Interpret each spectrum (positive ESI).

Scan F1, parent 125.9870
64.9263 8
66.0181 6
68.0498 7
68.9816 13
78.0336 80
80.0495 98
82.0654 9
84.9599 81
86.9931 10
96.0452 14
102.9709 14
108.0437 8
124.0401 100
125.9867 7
Formula: undetermined. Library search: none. Retention 1432 s.

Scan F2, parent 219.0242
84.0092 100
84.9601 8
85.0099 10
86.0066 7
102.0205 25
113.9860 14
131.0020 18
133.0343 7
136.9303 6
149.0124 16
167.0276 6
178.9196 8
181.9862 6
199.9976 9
Tentative composition C6H7N2O7+. Retention 1541 s.

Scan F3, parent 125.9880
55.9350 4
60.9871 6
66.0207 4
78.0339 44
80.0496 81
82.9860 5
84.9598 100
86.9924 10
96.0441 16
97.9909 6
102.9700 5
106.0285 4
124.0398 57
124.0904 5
Formula: undetermined. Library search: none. Retention 1491 s.

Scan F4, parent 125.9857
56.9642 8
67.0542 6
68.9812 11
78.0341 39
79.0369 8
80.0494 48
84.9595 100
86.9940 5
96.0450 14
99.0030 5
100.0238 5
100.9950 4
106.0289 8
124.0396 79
Formula: undetermined. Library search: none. Retention 1459 s.

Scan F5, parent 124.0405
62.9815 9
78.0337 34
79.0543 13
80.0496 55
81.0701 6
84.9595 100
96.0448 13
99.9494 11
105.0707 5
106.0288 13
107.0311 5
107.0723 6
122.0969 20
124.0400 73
Ion C6H6NO2+, likely [M+H]+ of C6H5NO2; structure open. Retention 1546 s.

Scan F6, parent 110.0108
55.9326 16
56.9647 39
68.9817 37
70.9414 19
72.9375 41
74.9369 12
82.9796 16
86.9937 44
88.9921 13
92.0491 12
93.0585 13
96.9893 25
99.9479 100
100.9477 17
Formula: undetermined. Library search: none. Retention 1463 s.

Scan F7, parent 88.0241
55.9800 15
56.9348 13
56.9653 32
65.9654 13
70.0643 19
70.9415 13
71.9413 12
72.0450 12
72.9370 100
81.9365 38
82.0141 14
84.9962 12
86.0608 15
Formula: undetermined. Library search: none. Retention 1445 s.

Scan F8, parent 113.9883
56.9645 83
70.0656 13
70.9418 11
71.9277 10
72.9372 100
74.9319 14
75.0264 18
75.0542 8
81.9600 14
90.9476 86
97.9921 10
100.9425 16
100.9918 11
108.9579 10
Likely inorganic or metal-containing ion. (p = 0.80). Retention 1555 s.

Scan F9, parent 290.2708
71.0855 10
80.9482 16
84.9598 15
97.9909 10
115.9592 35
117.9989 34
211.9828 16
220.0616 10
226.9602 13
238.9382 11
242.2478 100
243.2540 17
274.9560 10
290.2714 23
Small ions: 71.0855 C5H11+. Formula: undetermined. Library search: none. Retention 1510 s.

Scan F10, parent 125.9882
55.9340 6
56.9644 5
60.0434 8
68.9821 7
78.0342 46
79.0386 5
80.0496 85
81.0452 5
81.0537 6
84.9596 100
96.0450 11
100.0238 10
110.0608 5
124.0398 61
Formula: undetermined. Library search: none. Retention 1535 s.

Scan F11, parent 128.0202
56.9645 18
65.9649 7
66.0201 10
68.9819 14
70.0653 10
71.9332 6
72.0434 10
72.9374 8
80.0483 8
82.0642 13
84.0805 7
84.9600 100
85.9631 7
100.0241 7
Formula: undetermined. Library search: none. Retention 1464 s.

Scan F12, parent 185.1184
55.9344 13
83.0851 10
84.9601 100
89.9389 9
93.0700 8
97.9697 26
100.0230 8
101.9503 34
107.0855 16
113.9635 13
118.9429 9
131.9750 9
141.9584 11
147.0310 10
Small ions: 107.0855 C8H11+, 93.0700 C7H9+, 83.0851 C6H11+. Formula: undetermined. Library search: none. Retention 1555 s.

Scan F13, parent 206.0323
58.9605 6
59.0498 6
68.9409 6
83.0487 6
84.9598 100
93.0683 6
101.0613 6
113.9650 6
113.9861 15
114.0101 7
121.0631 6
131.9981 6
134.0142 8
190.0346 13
Small ions: 59.0498 C3H7O+. Formula: undetermined. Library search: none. Retention 1429 s.

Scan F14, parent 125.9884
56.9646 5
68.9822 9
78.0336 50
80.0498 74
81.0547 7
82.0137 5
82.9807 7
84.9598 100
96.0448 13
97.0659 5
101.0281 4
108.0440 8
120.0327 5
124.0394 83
Formula: undetermined. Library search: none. Retention 1561 s.

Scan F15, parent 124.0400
55.9339 4
60.9865 5
78.0340 53 C5H4N+ (CH2O2 lost)
79.0539 11
80.0497 94 C5H6N+ (CO2 lost)
84.9601 100
88.9922 3
91.9480 3
96.0447 8 C5H6NO+ (CO lost)
99.9482 12
105.0712 6
106.0290 5 C6H4NO+ (H2O lost)
122.0971 19
124.0400 82 C6H6NO2+ (precursor)
Ion C6H6NO2+, likely [M+H]+ of C6H5NO2; structure open. (p = 0.76). Retention 1501 s.
Ranked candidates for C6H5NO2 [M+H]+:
nicotinic acid, O=C(O)c1cccnc1: 18%
something else: 82%

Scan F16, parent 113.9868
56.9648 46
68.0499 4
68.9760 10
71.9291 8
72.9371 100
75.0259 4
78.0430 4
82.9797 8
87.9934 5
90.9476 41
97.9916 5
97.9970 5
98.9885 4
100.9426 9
Likely inorganic or metal-containing ion. (p = 0.80). Retention 1451 s.

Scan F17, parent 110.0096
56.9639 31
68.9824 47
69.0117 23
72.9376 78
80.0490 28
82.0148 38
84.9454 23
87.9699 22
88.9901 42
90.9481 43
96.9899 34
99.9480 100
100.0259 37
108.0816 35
Losses from the precursor: CO to 82.0148. Formula: undetermined. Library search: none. Retention 1453 s.

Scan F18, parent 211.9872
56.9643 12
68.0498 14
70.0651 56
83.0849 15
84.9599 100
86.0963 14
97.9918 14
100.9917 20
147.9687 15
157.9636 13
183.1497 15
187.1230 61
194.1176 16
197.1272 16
Formula: undetermined. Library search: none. Retention 1459 s.

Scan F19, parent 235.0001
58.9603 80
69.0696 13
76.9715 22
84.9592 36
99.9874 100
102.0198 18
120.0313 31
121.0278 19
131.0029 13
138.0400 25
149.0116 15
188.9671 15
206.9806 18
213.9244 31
Formula: undetermined. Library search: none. Retention 1488 s.

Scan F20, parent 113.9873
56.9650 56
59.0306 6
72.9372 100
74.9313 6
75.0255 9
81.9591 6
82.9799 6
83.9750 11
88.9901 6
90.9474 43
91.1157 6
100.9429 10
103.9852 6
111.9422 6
Likely inorganic or metal-containing ion. (p = 0.80). Retention 1520 s.

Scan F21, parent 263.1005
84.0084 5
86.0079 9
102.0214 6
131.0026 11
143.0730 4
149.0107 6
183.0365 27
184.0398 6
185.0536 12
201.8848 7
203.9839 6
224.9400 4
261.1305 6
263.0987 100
Losses from the precursor: C6H6 to 185.0536. Small ions: 84.0084 C3H2NO2+. Formula: undetermined. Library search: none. Retention 1537 s.

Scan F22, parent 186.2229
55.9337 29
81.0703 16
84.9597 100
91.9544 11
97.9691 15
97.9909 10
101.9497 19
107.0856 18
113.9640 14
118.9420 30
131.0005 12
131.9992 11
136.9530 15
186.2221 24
Formula: undetermined. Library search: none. Retention 1461 s.

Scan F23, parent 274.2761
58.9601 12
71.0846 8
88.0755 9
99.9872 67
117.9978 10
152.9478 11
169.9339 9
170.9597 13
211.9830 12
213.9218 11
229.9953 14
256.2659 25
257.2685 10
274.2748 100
Losses from the precursor: H2O to 256.2659. Small ions: 71.0846 C5H11+. Formula: undetermined. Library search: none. Retention 1480 s.

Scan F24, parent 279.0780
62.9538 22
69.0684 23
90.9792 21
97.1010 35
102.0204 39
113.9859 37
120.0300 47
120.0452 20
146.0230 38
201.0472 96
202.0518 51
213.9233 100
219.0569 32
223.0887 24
Losses from the precursor: C2H4O2 to 219.0569. Small ions: 97.1010 C7H13+. Formula: undetermined. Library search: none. Retention 1433 s.

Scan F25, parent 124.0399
56.9644 9
60.9859 10
78.0336 70 C5H4N+ (CH2O2 lost)
78.9976 8
79.0547 9
80.0494 91 C5H6N+ (CO2 lost)
80.9925 7
81.0529 8
84.9599 100
90.9475 11
96.0446 24 C5H6NO+ (CO lost)
105.0712 7
122.0976 9
124.0396 65 C6H6NO2+ (precursor)
Ion C6H6NO2+, likely [M+H]+ of C6H5NO2; structure open. (p = 0.76). Retention 1443 s.
Ranked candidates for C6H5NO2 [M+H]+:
nicotinic acid, O=C(O)c1cccnc1: 18%
something else: 82%

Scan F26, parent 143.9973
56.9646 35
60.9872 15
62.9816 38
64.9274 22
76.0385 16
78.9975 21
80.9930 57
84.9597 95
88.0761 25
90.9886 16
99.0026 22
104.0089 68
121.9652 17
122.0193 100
Formula: undetermined. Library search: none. Retention 1531 s.

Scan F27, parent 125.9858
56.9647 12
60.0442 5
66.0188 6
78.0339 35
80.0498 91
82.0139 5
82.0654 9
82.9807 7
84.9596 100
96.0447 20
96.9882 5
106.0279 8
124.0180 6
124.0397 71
Formula: undetermined. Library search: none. Retention 1494 s.

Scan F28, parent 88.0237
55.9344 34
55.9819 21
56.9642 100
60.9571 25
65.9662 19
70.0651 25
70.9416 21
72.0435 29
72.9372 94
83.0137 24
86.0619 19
Formula: undetermined. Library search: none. Retention 1510 s.

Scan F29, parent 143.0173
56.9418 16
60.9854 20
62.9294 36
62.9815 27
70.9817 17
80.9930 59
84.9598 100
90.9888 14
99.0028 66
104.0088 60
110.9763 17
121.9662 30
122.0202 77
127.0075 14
Formula: undetermined. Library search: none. Retention 1487 s.

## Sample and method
Instrument: maXis
Run type: blank
Data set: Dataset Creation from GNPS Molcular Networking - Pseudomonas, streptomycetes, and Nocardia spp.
Keywords: paired omics, Pseudomonas, Nocardia, Streptomycetes
Accession: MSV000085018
